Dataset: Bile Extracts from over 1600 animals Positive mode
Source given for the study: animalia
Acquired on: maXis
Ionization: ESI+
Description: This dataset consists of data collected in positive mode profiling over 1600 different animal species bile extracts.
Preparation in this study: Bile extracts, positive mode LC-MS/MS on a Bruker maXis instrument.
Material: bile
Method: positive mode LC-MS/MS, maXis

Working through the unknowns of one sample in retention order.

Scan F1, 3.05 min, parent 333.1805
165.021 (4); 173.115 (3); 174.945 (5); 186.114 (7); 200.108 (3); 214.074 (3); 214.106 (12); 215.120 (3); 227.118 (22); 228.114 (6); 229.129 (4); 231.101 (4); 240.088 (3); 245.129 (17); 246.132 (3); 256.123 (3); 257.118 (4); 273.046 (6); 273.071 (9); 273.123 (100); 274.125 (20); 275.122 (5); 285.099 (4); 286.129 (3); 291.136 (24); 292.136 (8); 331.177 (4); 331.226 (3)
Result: Candidate ion formulas, none certain: C18H25N2O4+, score 0.18. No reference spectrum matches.

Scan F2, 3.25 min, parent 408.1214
136.080 (5) "C5H14NOS+"; 137.020 (5) "C2H5N2O5+"; 167.071 (5); 184.081 (7) "C5H14NO6+"; 199.070 (6) "C8H11N2O4+"; 209.115 (6); 210.091 (10); 215.092 (6); 224.990 (5); 227.056 (6) "C10H11O6+"; 227.087 (6); 227.121 (20); 228.124 (6); 229.103 (9) "C15H17S+"; 231.080 (6); 238.079 (8); 240.092 (23) "C11H16N2O2S+•"; 241.076 (11) "C17H9N2+"; 241.087 (13); 255.112 (100) "C15H15N2O2+"; 256.086 (7) "C17H10N3+"; 266.076 (17) "C11H12N3O5+"; 267.095 (7); 268.085 (9); 269.085 (10) "C13H17O4S+"; 283.109 (42); 284.105 (17) "C12H18N3O3S+"; 299.110 (5)
Result: Likely formula C18H21N3O6S ([M+H]+, ion C18H22N3O6S+). This scan alone may not settle the call. Confidence 0.76.

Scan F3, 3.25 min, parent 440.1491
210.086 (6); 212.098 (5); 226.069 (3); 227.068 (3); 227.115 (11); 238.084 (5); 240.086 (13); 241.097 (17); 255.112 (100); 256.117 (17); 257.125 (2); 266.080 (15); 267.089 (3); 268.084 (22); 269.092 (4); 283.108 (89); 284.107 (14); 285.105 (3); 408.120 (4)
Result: Candidate ion formulas, none certain: C19H26N3O7S+, score 0.13. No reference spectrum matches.

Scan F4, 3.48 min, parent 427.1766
105.059 (5); 107.080 (5); 131.082 (9); 133.098 (9); 147.114 (13); 153.092 (11); 157.097 (9); 159.118 (12); 161.100 (5); 161.133 (7); 171.115 (5); 175.109 (21); 183.113 (5); 185.130 (6); 189.132 (7); 195.113 (5); 199.149 (6); 209.121 (6) "C9H21O3S+"; 253.198 (5); 265.197 (4) "C17H29S+"; 273.155 (5); 295.210 (5); 296.243 (7); 311.197 (10); 314.234 (4); 329.126 (5); 329.209 (100) "C21H29O3+ (H2O4S lost)"; 330.217 (23) "C21H30O3+•"
Result: Ion formula probably C21H31O7S+. This scan alone may not settle the call. Confidence 0.78.

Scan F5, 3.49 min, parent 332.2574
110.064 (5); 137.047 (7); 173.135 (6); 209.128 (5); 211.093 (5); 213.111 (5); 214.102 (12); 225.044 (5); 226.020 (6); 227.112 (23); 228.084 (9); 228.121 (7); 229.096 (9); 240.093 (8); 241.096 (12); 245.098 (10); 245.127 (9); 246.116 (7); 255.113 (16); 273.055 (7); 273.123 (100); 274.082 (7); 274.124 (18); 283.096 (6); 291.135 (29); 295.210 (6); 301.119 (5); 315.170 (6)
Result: Ion formula probably C21H34NO2+. Some main peaks are unassigned, so the spectrum may be mixed.

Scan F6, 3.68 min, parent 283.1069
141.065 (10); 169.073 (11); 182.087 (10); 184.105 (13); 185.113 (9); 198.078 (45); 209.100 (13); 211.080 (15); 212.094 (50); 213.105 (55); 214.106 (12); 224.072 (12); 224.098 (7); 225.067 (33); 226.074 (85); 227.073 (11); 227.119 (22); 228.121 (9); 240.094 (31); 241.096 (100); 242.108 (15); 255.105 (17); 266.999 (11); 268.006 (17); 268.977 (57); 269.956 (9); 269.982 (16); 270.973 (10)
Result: Likely formula C16H14N2O3 ([M+H]+, ion C16H15N2O3+).

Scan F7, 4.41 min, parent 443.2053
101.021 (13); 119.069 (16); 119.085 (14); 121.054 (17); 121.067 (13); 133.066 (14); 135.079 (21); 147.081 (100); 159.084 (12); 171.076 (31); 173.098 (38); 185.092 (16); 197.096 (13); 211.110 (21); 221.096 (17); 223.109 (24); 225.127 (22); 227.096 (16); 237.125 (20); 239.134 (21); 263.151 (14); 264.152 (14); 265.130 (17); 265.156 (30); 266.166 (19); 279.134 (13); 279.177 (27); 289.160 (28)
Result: Ion formula probably C25H31O7+. This ion alone may not settle the call.

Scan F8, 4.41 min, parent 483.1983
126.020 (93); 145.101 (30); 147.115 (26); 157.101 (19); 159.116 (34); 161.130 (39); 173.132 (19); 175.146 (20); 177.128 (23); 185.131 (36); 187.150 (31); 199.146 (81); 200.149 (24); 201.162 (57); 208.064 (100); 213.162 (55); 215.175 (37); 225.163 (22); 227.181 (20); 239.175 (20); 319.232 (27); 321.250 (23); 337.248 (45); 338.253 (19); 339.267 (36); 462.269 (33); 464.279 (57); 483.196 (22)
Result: Ion formula probably C26H36KO4S+. This ion alone may not settle the call.

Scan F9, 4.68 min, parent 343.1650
109.099 (8); 117.073 (7); 136.074 (6); 148.080 (8); 167.077 (6); 198.079 (8); 199.131 (10); 210.090 (11) "C14H12NO+"; 211.091 (6); 212.092 (16) "C10H14NO4+"; 213.046 (7); 213.102 (29) "C13H13N2O+"; 214.104 (9); 226.074 (22) "C13H10N2O2+•"; 227.082 (17) "C13H11N2O2+"; 227.116 (31) "C14H15N2O+"; 228.127 (7); 229.097 (15) "C13H13N2O2+"; 240.084 (23); 241.093 (90); 242.100 (16); 243.102 (7); 255.114 (100) "C15H15N2O2+ (C4H8O2 lost)"; 256.087 (11) "C19H12O+•"; 256.118 (10); 283.105 (26); 284.118 (7); 301.116 (6) "C16H17N2O4+ (C3H6 lost)"
Result: Likely formula C19H22N2O4 ([M+H]+, ion C19H23N2O4+). Confidence 0.80.

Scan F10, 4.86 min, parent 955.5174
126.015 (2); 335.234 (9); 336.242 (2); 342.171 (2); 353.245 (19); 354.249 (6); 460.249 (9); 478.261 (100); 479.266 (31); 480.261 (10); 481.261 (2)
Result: Likely formula C26H39NO5S ([2M+H]+, ion C52H79N2O10S2+). Class: Steroids and steroid derivatives. This ion alone may not settle the call. Confidence 0.76.

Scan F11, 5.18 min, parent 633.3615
135.115 (3); 159.110 (3); 161.136 (4); 163.155 (3); 173.132 (5) "C13H17+"; 187.147 (4) "C14H19+"; 199.018 (7); 201.154 (3); 217.021 (4); 218.029 (4); 256.216 (3); 261.203 (3); 285.123 (3); 383.329 (3); 384.337 (3); 439.328 (3); 455.291 (4); 457.247 (6); 457.330 (100) "C29H45O4+"; 458.333 (22); 459.340 (31); 460.336 (7); 460.364 (6); 475.329 (3); 476.309 (3); 538.257 (6); 600.266 (3); 633.353 (26)
Result: Ion formula probably C35H53O10+. This scan alone may not settle the call. Confidence 0.71.

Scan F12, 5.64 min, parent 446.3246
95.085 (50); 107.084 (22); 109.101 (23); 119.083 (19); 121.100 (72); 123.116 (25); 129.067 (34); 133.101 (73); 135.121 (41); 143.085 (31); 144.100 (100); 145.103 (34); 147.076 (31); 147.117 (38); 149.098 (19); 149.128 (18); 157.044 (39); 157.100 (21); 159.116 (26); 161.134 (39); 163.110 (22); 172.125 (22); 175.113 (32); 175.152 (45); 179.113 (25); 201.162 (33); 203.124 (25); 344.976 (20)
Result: Small ions: 159.116 C12H15+, 157.100 C12H13+, 149.128 C6H17N2O2+, 147.117 C11H15+, 143.085 C11H11+, 133.101 C10H13+, 109.101 C8H13+, 95.085 C7H11+. No confident formula. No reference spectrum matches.

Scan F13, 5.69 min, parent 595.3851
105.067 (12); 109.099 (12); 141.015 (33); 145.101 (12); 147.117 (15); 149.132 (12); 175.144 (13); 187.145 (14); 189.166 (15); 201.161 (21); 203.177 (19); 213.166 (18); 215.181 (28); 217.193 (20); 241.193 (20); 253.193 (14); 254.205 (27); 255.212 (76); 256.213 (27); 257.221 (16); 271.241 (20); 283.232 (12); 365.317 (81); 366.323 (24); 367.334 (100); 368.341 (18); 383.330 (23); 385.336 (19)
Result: Ion formula probably C33H55O9+. This scan alone may not settle the call.

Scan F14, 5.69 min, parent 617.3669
107.084 (6); 141.017 (11) "C6H5O4+"; 199.020 (53) "C6H8NaO6+"; 215.178 (5) "C16H23+"; 217.030 (22) "C6H10NaO7+"; 253.201 (5); 255.209 (5) "C19H27+"; 331.964 (8); 367.342 (16); 393.970 (13); 415.967 (7); 441.232 (7); 441.331 (100) "C27H46NaO3+"; 442.330 (18); 443.352 (53) "C29H47O3+"; 444.350 (7); 459.325 (7); 460.348 (7); 461.358 (15) "C27H50NaO4+"; 475.998 (11); 477.989 (11); 539.998 (18); 558.001 (9); 574.224 (10); 575.231 (7); 579.293 (5); 596.282 (5); 617.366 (38) "C33H54NaO9+ (precursor)"
Result: Likely formula C33H54O9 ([M+Na]+, ion C33H54NaO9+). Class: Steroids and steroid derivatives. This scan alone may not settle the call. Confidence 0.74.

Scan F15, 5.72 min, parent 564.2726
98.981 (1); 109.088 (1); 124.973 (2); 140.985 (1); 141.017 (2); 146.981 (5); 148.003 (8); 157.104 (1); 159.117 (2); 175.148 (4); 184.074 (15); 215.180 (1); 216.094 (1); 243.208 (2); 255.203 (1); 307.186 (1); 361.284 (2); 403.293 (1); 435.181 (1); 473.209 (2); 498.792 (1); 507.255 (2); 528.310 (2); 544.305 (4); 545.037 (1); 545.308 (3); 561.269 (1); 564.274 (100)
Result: Neutral losses: C3H9NO2 to 473.209. Small ions: 159.117 C12H15+. No confident formula. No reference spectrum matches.

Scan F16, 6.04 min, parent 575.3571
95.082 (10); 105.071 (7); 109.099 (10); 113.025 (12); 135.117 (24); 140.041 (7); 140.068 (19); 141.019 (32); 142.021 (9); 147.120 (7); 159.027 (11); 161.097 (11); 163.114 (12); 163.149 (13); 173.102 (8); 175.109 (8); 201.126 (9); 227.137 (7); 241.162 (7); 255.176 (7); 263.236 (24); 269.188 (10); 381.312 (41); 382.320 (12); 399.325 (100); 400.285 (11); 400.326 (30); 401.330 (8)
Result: Neutral losses: C6H8O6 to 399.325. Small ions: 173.102 C6H13N4O2+, 141.019 C6H5O4+, 135.117 C10H15+. No confident formula. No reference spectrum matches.

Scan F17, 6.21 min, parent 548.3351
95.086 (5) "C7H11+"; 104.105 (10); 105.047 (4); 124.997 (4); 148.003 (82); 148.998 (3); 149.996 (6) "C3H5NO4P+"; 184.035 (6); 184.073 (100) "C5H15NO4P+"; 185.074 (6); 224.103 (3); 255.211 (4) "C19H27+"; 329.993 (3); 471.230 (3); 473.191 (4); 529.315 (3); 530.207 (3); 530.323 (41) "C27H49NO7P+ (H2O lost)"; 531.233 (5); 531.289 (7); 531.325 (9); 532.319 (5); 532.353 (4); 545.269 (7)
Result: Ion formula probably C27H51NO8P+. Confidence 0.84.

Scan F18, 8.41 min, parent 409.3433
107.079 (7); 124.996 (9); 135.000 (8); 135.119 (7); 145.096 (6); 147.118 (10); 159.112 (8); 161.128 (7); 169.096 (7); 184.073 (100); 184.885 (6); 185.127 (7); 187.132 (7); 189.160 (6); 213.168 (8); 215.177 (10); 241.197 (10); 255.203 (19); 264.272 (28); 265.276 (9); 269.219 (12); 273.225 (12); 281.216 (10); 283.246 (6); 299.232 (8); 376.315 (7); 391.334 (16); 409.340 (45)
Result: Neutral losses: H2O to 391.334. Small ions: 145.096 C6H13N2O2+. No confident formula. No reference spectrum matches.

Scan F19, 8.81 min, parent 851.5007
146.976 (26); 158.957 (6); 184.070 (15); 200.955 (9); 216.920 (11); 226.954 (6); 270.960 (7) "C7H5NaO8P+"; 306.992 (6); 315.009 (7); 360.327 (6); 542.406 (8); 542.491 (86); 543.458 (17); 543.489 (28); 544.499 (13); 599.499 (6) "C37H68NaO4+"; 652.601 (7); 666.332 (8); 666.485 (100); 667.484 (37); 668.487 (15); 668.639 (6); 725.381 (8); 725.442 (9); 725.556 (79); 726.558 (52); 727.383 (6); 727.580 (7)
Result: Ion formula probably C46H78KNaO8P+. This ion alone may not settle the call. Confidence 0.71.
